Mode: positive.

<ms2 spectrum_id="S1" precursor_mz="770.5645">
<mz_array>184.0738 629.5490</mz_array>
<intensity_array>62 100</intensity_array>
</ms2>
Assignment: Composition C43H81NO8P+; not identified further. A better scan would help confirm this. Observed at 7.2 min.

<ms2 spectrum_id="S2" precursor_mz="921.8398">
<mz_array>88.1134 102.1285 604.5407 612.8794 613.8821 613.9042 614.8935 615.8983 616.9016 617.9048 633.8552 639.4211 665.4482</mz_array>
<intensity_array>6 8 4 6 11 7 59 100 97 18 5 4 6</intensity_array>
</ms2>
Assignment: Low-mass fragments fit 102.1285 C6H16N+, 88.1134 C5H14N+. Observed at 10.4 min.

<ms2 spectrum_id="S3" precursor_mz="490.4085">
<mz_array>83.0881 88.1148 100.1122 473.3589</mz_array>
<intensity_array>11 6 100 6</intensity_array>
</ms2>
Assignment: Low-mass fragments fit 100.1122 C6H14N+. Tentative formulas, best first: C27H56NO6+ (score 0.28, explains 50%). Observed at 5.0 min.

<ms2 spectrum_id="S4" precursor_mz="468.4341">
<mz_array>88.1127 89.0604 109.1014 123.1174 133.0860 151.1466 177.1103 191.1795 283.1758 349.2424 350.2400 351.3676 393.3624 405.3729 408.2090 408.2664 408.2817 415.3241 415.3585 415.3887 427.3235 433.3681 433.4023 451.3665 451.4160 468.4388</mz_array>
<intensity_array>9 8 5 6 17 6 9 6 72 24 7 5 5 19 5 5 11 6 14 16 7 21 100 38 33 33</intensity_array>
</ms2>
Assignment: Low-mass fragments fit 123.1174 C9H15+, 109.1014 C8H13+, 89.0604 C4H9O2+, 88.1127 C5H14N+. Observed at 3.3 min.

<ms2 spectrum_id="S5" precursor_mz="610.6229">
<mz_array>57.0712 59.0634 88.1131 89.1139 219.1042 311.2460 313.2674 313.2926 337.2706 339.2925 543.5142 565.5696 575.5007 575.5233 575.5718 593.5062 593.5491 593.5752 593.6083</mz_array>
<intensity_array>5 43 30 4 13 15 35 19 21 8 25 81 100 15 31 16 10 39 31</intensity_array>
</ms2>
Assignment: Precursor loses C2H7N to 565.5696. Low-mass fragments fit 88.1131 C5H14N+. Observed at 8.0 min.

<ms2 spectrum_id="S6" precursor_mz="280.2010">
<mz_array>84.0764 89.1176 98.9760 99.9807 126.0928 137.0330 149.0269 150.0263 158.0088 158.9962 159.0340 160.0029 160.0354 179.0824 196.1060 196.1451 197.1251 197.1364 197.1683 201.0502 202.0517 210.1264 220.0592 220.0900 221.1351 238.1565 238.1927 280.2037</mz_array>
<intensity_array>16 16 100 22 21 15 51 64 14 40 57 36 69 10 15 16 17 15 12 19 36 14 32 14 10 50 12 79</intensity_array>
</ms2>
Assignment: Precursor loses C2H2O to 238.1927, C3H6 to 238.1565. Low-mass fragments fit 126.0928 C7H12NO+. Observed at 9.4 min.

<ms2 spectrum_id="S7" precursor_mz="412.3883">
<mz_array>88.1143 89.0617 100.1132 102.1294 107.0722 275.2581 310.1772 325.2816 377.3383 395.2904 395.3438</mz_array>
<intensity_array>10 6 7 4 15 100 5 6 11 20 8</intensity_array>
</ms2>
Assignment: Low-mass fragments fit 100.1132 C6H14N+. Tentative formulas, best first: C24H50N3O2+ (score 0.10, explains 35%). Observed at 3.0 min.

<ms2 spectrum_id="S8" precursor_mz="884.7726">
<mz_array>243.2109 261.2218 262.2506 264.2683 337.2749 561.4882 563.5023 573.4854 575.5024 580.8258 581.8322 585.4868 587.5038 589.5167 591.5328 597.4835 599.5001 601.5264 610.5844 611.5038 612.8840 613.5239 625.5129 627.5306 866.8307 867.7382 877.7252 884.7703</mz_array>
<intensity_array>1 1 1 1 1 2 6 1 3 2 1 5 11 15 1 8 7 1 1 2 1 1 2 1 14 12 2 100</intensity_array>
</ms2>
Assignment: Composition C56H102NO6+; not identified further. Observed at 10.2 min.

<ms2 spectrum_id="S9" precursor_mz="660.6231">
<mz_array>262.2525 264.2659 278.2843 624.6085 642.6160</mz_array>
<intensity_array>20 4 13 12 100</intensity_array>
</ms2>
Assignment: Precursor loses H2O to 642.6160. Tentative formulas, best first: C38H82N3O5+ (score 0.11, explains 78%). Observed at 8.3 min.

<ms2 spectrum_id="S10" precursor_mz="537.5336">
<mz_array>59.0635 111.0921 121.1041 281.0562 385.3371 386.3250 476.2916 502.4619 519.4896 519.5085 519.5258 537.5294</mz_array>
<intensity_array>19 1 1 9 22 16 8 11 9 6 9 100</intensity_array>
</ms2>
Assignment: Precursor loses H2O to 519.5258. Low-mass fragments fit 111.0921 C6H11N2+. Observed at 5.6 min.

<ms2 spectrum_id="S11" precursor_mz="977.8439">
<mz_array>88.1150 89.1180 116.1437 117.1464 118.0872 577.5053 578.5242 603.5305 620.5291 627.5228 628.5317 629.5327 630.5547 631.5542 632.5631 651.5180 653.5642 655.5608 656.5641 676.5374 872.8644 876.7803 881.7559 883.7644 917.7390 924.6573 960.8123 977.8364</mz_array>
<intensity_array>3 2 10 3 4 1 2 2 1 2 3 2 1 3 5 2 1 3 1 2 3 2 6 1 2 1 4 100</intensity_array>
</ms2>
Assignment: Low-mass fragments fit 118.0872 C5H12NO2+, 116.1437 C7H18N+. Observed at 10.6 min.

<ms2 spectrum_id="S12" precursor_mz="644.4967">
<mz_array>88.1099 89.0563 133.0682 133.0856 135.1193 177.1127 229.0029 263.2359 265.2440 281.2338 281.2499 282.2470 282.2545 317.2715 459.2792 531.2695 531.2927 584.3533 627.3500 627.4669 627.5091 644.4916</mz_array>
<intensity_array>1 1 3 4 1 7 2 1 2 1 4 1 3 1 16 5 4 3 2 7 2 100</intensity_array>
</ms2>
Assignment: Tentative formulas, best first: C36H71NO6P+ (score 0.23, explains 48%). Observed at 2.9 min.

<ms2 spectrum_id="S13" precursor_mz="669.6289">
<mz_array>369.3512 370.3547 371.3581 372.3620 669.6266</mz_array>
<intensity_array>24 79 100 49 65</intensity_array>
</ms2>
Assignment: Tentative formulas, best first: C44H81N2O2+ (score 0.71, explains 77%). Observed at 10.7 min.

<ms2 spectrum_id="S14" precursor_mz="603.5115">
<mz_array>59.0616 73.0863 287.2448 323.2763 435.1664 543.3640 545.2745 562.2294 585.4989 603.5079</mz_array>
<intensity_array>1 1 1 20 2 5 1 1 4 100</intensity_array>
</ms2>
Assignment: Low-mass fragments fit 59.0616 C2H7N2+. Tentative formulas, best first: C37H67N2O4+ (score 0.23, explains 47%). Observed at 2.9 min.

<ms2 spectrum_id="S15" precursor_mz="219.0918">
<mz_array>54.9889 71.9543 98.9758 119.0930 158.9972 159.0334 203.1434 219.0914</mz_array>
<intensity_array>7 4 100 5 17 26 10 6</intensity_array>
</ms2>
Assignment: Reads as metal adduct ion. Observed at 7.9 min.

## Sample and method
Organism: Homo sapiens
Method: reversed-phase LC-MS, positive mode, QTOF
Material: plasma
Clinical group: scleroderma with PAH
Treatment: peak exercise
Title: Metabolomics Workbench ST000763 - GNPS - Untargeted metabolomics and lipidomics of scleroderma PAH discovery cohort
Keywords: Metabolomics Workbench, ST000763, MS analysis
